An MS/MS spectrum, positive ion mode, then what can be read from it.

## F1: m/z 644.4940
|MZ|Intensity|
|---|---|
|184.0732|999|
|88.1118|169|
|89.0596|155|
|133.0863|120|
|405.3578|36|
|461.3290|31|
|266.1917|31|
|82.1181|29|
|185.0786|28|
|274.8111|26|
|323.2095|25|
Small ions: 89.0596 C4H9O2+, 88.1118 C5H14N+. The spectrum may be mixed. Retention time: 3.1 min. Collision energy 30.

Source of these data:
Species: Caenorhabditis elegans
Acquired on: Thermo Orbitrap ID-X Tribrid
Genotype: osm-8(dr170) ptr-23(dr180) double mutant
Time: day 1 adult
Medium: NGM plates with OP50, 51 mM NaCl
Material: whole worms (day 1 adults)
Method: positive mode lipidomics, C18
This injection: sample source: C.Elegans tissue
Project: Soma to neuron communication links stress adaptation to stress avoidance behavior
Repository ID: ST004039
